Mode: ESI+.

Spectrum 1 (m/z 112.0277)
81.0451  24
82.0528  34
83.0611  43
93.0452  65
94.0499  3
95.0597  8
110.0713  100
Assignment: Formula: undetermined. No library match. Elutes at 13 s.

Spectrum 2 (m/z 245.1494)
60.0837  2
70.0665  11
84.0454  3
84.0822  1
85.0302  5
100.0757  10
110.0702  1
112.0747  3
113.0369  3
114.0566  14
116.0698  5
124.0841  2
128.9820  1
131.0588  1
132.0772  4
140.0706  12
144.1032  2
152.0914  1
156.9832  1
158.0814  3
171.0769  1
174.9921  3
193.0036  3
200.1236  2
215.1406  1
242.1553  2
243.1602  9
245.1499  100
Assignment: The ion is C11H21N2O4+. This scan alone may not settle the call. Elutes at 23 s.

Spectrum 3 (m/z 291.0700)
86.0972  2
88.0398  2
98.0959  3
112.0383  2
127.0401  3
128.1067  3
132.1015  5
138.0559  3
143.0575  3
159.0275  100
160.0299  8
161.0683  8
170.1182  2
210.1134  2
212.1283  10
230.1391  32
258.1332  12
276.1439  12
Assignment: [M+Na]+ of C10H12N4O5, probably Inosine, O=c1nc[nH]c2c1ncn2C1OC(CO)C(O)C1O. (p = 0.75). Elutes at 24 s.
Assigned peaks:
  159.0275 = C5H4N4NaO+
  161.0683 = C7H10N2NaO+
Structure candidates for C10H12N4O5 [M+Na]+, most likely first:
  Inosine, O=c1nc[nH]c2c1ncn2C1OC(CO)C(O)C1O (75%)
  none of these (25%)

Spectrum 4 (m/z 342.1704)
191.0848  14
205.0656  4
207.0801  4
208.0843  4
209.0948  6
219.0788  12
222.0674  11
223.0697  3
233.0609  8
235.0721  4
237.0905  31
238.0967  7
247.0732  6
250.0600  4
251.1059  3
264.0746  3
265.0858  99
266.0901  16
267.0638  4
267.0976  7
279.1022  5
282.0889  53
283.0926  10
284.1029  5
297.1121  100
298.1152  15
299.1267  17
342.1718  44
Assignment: The ion is C20H24NO4+. Likely class: Aporphines. (p = 1.00). Elutes at 200 s.
Assigned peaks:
  191.0848 = C15H11+
  222.0674 = C15H10O2+•
  237.0905 = C16H13O2+
  265.0858 = C17H13O3+ loss of C3H11NO
  279.1022 = C18H15O3+ loss of C2H9NO
  282.0889 = C17H14O4+•
  297.1121 = C18H17O4+ loss of C2H7N
  299.1267 = C18H19O4+ loss of C2H5N
  342.1718 = C20H24NO4+ precursor
Structure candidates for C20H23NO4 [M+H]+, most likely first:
  Magnoflorine, COc1cc2c3c(c1[O-])-c1c(ccc(OC)c1O)CC3[N+](C)(C)CC2 (30%)
  none of these (70%)

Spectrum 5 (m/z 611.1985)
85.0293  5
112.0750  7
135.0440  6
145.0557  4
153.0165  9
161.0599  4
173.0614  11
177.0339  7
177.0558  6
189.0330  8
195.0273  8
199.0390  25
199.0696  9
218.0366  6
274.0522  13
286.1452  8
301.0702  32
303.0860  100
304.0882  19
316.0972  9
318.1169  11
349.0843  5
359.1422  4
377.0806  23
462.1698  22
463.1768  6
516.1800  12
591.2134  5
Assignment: Likely Hesperidin, COc1ccc(C2CC(=O)c3c(O)cc(OC4OC(COC5OC(C)C(O)C(O)C5O)C(O)C(O)C4O)cc3O2)cc1O or a close isomer (C28H34O15, [M+H]+). Likely class: Flavonoids. (p = 0.89). Elutes at 245 s.
Assigned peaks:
  85.0293 = C4H5O2+
  135.0440 = C8H7O2+
  161.0599 = C10H9O2+
  199.0390 = C12H7O3+
  301.0702 = C16H13O6+
  303.0860 = C16H15O6+
  463.1768 = C27H27O7+
Structure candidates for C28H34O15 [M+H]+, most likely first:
  Hesperidin, COc1ccc(C2CC(=O)c3c(O)cc(OC4OC(COC5OC(C)C(O)C(O)C5O)C(O)C(O)C4O)cc3O2)cc1O (7%)
  Neohesperidin, COc1ccc(C2CC(=O)c3c(O)cc(OC4OC(CO)C(O)C(O)C4OC4OC(C)C(O)C(O)C4O)cc3O2)cc1O (5%)
  Clematin, COc1cc(C2CC(=O)c3c(O)cc(OC4OC(COC5OC(C)C(O)C(O)C5O)C(O)C(O)C4O)cc3O2)ccc1O (4%)
  none of these (84%)

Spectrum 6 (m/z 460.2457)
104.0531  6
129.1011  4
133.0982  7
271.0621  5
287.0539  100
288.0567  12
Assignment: Ranked ion formulas (unconfirmed): C25H38N3OS2+ (score 0.12, explains 64%). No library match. Elutes at 253 s.

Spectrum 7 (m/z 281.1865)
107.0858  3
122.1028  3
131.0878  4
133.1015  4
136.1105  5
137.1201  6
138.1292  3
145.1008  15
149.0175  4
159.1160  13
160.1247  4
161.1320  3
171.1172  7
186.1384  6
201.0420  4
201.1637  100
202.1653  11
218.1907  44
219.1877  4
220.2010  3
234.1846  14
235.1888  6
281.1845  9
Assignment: Ranked ion formulas (unconfirmed): C15H25N2O3+ (score 0.51, explains 61%). If right, neutral C15H24N2O3, [M+H]+. Under C15H25N2O3+: fragment formulas: 171.1172 C13H15+, 159.1160 C12H15+, 145.1008 C11H13+, 133.1015 C10H13+. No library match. Elutes at 261 s.

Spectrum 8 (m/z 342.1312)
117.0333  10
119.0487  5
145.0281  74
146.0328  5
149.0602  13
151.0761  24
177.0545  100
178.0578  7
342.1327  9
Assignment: Ranked ion formulas (unconfirmed): C12H25NO8P+ (score 0.51, explains 77%). Under C12H25NO8P+: peaks explained: 177.0545 C10H9O3+, 151.0761 C9H11O2+, 149.0602 C9H9O2+, 145.0281 C9H5O2+, 119.0487 C8H7O+, 117.0333 C8H5O+. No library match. Elutes at 271 s.

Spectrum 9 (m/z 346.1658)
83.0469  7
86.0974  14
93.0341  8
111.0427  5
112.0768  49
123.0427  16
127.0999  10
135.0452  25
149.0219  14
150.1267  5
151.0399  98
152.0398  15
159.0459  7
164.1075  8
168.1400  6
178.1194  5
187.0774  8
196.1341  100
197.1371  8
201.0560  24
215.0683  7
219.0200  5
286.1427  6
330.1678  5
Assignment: By mass alone: 164.1075 C10H14NO+, 93.0341 C6H5O+. Formula: undetermined. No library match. Elutes at 281 s.

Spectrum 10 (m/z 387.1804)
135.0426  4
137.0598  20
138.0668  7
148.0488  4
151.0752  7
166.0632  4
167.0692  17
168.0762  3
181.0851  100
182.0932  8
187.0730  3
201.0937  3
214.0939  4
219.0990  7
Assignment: Ion C22H27O6+, likely [M+H]+ of C22H26O6; structure open. (p = 0.78). Elutes at 295 s.
Assigned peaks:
  137.0598 = C8H9O2+
  151.0752 = C9H11O2+
  181.0851 = C10H13O3+

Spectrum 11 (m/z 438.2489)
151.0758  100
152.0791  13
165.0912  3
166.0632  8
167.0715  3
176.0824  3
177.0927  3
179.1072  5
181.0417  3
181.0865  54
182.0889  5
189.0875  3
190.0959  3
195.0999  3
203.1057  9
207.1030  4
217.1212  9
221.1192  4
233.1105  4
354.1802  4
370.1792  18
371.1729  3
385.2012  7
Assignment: [M+NH4]+ of C23H32O7; best candidate, uncertain: COc1ccc(CC(CO)C(CO)Cc2cc(OC)c(OC)c(OC)c2)cc1OC. (p = 0.67). Elutes at 299 s.
Assigned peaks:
  151.0758 = C9H11O2+
  179.1072 = C11H15O2+
  181.0865 = C10H13O3+
  385.2012 = C23H29O5+ loss of 2 H2O + NH3
Structure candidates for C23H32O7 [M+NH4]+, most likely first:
  COc1ccc(CC(CO)C(CO)Cc2cc(OC)c(OC)c(OC)c2)cc1OC (67%)
  none of these (33%)

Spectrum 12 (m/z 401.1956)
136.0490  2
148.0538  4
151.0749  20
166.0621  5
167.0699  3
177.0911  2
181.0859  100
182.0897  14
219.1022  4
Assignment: Ion C23H29O6+, likely [M+H]+ of C23H28O6; structure open. (p = 0.75). Elutes at 320 s.
Assigned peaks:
  151.0749 = C9H11O2+
  181.0859 = C10H13O3+

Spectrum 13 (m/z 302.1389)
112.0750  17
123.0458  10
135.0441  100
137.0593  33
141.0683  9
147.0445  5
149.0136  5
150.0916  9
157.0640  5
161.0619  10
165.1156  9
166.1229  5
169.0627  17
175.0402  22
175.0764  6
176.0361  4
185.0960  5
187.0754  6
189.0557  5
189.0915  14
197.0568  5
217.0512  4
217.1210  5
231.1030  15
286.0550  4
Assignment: Ion C17H20NO4+, likely [M+H]+ of C17H19NO4; structure open. (p = 0.81). Elutes at 323 s.
Assigned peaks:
  112.0750 = C6H10NO+
  135.0441 = C8H7O2+
  137.0593 = C8H9O2+
  147.0445 = C9H7O2+
  150.0916 = C9H12NO+
  157.0640 = C11H9O+
  166.1229 = C10H16NO+
  185.0960 = C13H13O+
  187.0754 = C12H11O2+
  189.0915 = C12H13O2+

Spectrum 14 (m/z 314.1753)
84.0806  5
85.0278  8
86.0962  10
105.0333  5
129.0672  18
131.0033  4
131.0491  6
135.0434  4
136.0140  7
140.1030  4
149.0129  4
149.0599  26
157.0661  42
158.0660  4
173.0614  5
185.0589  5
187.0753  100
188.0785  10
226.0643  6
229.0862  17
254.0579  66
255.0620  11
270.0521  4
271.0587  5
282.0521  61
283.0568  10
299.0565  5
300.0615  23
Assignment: The ion is C19H24NO3+. Much of the strong signal is not assigned to this ion. Elutes at 325 s.

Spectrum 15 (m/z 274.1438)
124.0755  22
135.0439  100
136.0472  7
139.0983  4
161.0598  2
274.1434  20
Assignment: [M+H]+ of C16H19NO3, probably Piperamide-C5:1, O=C(C=CCCc1ccc2c(c1)OCO2)N1CCCC1. Likely class: Benzodioxoles. (p = 0.71). Elutes at 331 s.
Assigned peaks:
  124.0755 = C7H10NO+ from *C=CC(=O)N1CCCC1
  135.0439 = C8H7O2+ methylenedioxybenzyl or methoxybenzoyl
  274.1434 = C16H20NO3+ precursor
Structure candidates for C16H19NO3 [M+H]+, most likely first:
  Piperamide-C5:1, O=C(C=CCCc1ccc2c(c1)OCO2)N1CCCC1 (71%)
  none of these (29%)

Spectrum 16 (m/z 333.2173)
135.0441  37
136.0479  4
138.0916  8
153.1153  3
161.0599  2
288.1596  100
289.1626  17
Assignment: Best ion formula, uncertain: C19H29N2O3+. (p = 0.73). Elutes at 358 s.
Assigned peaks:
  135.0441 = C8H7O2+
  138.0916 = C8H12NO+
  288.1596 = C17H22NO3+ loss of C2H7N

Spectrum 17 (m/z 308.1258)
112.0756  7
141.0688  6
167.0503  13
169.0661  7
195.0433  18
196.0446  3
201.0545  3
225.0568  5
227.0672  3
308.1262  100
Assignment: The ion is C17H19NNaO3+. Another ion of the same compound would help confirm this. Elutes at 365 s.

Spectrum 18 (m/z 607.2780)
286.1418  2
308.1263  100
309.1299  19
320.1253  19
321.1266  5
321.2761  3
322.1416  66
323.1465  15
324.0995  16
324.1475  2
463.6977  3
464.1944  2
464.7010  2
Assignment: Ion C35H40N2NaO6+, likely [M+Na]+ of C35H40N2O6; structure open. Likely class: Benzodioxoles. Another ion of the same compound would help confirm this. (p = 0.87). Elutes at 366 s.
Assigned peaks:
  308.1263 = C17H19NNaO3+
  320.1253 = C18H19NNaO3+
  322.1416 = C18H21NNaO3+
  324.0995 = C20H15NNaO2+

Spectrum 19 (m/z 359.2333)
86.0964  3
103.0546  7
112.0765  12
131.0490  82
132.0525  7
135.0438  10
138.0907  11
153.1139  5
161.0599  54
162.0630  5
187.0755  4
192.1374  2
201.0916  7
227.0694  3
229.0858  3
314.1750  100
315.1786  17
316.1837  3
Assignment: Precursor loses C2H7N to 314.1750. Ranked ion formulas (unconfirmed): C21H31N2O3+ (score 0.65, explains 72%). If right, neutral C21H30N2O3, [M+H]+. Under C21H31N2O3+: fragments: 314.1750 C19H24NO3+, 201.0916 C13H13O2+, 161.0599 C10H9O2+, 138.0907 C8H12NO+, 135.0438 C8H7O2+, 131.0490 C9H7O+, 112.0765 C6H10NO+, 103.0546 C8H7+. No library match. Elutes at 390 s.

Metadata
Source given for the study: food metagenome
Mass spectrometer: maXis
Study design: Untargeted LC-MS/MS foodomics survey of many different foods (plants, meats, fish, teas, nuts) extracted with ethanol. Each sample is a different food item, so the design is a catalogue of food types rather than an intervention.
Food type: Mouse
Extract: ethanol
Setting: food
Method: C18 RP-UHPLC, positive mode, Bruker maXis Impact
Material: unidentified red meat, same type as previous sample
Study: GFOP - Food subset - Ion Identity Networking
Tags: GFOP, Food, FoodOmics, untargeted metabolomics
